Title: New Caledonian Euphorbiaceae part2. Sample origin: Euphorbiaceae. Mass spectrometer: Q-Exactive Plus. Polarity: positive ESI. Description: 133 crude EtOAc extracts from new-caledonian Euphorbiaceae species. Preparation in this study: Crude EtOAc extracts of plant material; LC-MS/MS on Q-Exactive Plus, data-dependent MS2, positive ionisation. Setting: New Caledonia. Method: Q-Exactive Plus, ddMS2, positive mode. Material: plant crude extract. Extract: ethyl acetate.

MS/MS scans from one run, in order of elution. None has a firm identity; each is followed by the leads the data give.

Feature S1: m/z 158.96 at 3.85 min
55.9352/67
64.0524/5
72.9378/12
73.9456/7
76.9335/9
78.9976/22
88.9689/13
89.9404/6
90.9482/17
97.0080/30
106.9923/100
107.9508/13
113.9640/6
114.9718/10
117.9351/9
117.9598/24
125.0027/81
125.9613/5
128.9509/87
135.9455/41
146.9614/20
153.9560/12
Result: Reads as inorganic or metal-containing ion. Estimated probability 0.80.

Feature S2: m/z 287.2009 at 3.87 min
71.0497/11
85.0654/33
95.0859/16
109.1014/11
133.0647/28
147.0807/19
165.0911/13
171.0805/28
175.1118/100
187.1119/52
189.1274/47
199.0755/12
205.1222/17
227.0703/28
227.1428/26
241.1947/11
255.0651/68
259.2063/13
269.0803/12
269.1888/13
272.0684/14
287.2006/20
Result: Fragments with one fitting formula: 109.1014 C8H13+, 95.0859 C7H11+, 85.0654 C5H9O+, 71.0497 C4H7O+. No confident formula. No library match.

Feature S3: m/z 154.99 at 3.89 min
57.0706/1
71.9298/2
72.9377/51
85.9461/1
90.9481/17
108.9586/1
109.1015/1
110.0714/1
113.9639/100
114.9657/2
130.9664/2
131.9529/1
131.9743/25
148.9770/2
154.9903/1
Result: Reads as inorganic or metal-containing ion. Estimated probability 0.80.

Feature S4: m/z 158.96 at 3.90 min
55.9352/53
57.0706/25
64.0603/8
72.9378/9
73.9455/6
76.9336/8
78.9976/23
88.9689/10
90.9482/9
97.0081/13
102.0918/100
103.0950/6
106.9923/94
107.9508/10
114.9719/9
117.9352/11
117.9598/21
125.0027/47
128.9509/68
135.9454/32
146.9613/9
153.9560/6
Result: Reads as inorganic or metal-containing ion. Estimated probability 0.80.

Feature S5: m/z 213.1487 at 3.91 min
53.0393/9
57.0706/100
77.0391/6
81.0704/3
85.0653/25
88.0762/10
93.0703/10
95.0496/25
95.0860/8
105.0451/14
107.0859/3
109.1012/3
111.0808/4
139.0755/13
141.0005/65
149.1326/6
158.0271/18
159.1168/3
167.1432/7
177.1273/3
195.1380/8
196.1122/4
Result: Fragments with one fitting formula: 149.1326 C11H17+, 95.0860 C7H11+, 95.0496 C6H7O+, 93.0703 C7H9+, 85.0653 C5H9O+, 57.0706 C4H9+, 53.0393 C4H5+. No confident formula. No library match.

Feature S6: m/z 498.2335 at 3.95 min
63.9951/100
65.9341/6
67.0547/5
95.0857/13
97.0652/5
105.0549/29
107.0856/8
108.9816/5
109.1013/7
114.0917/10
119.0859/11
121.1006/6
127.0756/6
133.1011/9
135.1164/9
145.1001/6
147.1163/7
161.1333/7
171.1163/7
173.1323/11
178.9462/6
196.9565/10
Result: Fragments with one fitting formula: 173.1323 C13H17+, 161.1333 C12H17+, 119.0859 C9H11+, 109.1013 C8H13+, 107.0856 C8H11+, 105.0549 C4H9O3+, 97.0652 C6H9O+, 95.0857 C7H11+, 67.0547 C5H7+. No confident formula. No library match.

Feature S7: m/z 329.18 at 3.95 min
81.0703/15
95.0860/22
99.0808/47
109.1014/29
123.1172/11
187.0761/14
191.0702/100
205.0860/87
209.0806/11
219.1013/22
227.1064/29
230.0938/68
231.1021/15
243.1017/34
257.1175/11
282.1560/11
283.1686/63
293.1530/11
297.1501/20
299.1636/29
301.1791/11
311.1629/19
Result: Fragments with one fitting formula: 109.1014 C8H13+, 95.0860 C7H11+, 81.0703 C6H9+. No confident formula. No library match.

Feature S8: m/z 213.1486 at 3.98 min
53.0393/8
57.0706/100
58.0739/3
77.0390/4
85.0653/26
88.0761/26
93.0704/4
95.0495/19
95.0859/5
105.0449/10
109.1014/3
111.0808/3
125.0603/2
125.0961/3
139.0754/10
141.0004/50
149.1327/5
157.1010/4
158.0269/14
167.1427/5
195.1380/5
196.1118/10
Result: Fragments with one fitting formula: 95.0859 C7H11+, 95.0495 C6H7O+, 85.0653 C5H9O+, 57.0706 C4H9+, 53.0393 C4H5+. No confident formula. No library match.

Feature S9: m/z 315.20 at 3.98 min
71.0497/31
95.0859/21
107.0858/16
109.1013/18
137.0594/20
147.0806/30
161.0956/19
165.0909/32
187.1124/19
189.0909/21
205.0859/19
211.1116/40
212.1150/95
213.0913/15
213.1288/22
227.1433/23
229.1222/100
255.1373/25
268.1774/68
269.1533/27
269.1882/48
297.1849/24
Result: Fragments with one fitting formula: 109.1013 C8H13+, 107.0858 C8H11+, 95.0859 C7H11+, 71.0497 C4H7O+. No confident formula. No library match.

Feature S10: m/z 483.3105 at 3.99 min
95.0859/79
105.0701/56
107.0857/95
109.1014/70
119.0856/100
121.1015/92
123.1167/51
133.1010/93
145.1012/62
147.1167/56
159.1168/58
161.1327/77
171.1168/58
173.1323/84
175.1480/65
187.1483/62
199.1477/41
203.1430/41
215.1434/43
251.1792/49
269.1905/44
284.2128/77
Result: Fragments with one fitting formula: 173.1323 C13H17+, 171.1168 C13H15+, 161.1327 C12H17+, 119.0856 C9H11+, 109.1014 C8H13+, 107.0857 C8H11+, 105.0701 C8H9+, 95.0859 C7H11+. No confident formula. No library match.

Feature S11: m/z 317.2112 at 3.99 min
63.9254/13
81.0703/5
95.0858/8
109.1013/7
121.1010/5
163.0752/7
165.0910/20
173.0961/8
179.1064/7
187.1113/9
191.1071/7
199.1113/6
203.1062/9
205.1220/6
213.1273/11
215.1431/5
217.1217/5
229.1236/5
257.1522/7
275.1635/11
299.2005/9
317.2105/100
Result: Fragments with one fitting formula: 109.1013 C8H13+, 95.0858 C7H11+, 81.0703 C6H9+. No confident formula. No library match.

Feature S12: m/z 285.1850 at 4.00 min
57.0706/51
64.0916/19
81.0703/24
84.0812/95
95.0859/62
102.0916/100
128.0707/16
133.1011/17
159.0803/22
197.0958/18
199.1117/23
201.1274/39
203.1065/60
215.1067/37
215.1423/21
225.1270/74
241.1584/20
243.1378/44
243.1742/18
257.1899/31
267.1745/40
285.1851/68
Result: Fragments with one fitting formula: 95.0859 C7H11+, 84.0812 C5H10N+, 81.0703 C6H9+, 57.0706 C4H9+. Commonly read as 84.0812 (lysine or pipecolate immonium), though other structures fit. No confident formula. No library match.

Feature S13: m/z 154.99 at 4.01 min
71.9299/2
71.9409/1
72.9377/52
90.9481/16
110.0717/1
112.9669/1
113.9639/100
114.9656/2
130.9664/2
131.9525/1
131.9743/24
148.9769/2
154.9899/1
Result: Reads as inorganic or metal-containing ion. Estimated probability 0.80.

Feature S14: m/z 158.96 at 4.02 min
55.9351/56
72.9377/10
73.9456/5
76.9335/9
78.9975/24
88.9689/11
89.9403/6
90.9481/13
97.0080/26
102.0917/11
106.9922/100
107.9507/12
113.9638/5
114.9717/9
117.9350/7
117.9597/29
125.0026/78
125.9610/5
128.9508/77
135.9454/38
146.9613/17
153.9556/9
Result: Reads as inorganic or metal-containing ion. Estimated probability 0.80.

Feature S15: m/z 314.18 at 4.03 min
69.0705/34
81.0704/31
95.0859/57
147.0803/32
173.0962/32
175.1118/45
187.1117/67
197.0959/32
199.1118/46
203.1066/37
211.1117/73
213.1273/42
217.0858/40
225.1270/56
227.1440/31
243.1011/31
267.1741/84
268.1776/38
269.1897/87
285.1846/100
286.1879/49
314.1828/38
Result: Probably not a sample metabolite as such: calcium adduct ion, CaC18H28NO+. Estimated probability 0.53.

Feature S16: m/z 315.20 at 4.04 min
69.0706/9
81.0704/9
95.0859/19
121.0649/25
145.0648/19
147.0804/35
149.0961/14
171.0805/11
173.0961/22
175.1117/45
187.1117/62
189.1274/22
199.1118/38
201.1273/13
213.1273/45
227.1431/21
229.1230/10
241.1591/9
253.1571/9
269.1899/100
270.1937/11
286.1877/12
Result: Probably not a sample metabolite as such: calcium adduct ion, CaC16H34NCl+. Estimated probability 0.51.

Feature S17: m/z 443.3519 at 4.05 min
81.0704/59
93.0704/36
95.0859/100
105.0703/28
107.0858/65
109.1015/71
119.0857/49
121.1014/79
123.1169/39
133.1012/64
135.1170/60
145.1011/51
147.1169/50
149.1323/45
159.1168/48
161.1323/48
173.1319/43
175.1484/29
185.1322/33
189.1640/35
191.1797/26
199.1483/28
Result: Fragments with one fitting formula: 161.1323 C12H17+, 149.1323 C11H17+, 119.0857 C9H11+, 109.1015 C8H13+, 107.0858 C8H11+, 105.0703 C8H9+, 95.0859 C7H11+, 93.0704 C7H9+, 81.0704 C6H9+. No confident formula. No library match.

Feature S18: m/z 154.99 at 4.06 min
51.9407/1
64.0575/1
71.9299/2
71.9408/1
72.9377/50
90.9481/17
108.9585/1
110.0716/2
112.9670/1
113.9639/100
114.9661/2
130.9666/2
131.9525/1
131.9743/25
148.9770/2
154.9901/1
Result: Reads as inorganic or metal-containing ion. Estimated probability 0.80.

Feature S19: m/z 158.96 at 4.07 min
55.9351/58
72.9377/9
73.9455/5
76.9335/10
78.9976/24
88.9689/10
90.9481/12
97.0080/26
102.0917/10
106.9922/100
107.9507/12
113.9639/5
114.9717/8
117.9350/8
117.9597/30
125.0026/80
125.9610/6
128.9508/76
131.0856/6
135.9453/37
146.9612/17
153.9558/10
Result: Reads as inorganic or metal-containing ion. Estimated probability 0.80.

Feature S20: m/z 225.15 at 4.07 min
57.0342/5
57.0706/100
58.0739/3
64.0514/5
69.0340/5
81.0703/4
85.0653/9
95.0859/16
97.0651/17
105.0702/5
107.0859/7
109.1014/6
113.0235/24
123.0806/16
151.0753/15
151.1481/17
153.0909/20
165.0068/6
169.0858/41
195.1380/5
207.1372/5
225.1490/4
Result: Fragments with one fitting formula: 151.1481 C11H19+, 113.0235 C5H5O3+, 109.1014 C8H13+, 107.0859 C8H11+, 95.0859 C7H11+, 85.0653 C5H9O+, 57.0706 C4H9+, 57.0342 C3H5O+. No confident formula. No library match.

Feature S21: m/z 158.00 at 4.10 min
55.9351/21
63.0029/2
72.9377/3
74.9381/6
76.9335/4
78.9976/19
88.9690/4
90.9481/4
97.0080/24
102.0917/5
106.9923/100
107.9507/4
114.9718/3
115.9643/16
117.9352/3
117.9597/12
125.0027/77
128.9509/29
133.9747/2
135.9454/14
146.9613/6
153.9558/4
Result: Reads as inorganic or metal-containing ion. This scan alone may not settle the call. Estimated probability 0.78.

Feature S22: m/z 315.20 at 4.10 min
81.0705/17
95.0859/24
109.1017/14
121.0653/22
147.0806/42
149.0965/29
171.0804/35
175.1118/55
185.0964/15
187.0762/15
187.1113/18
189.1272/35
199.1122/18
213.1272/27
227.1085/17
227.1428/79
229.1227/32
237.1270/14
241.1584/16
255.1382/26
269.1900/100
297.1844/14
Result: Probably not a sample metabolite as such: calcium adduct ion, CaC16H34NCl+. Estimated probability 0.51.
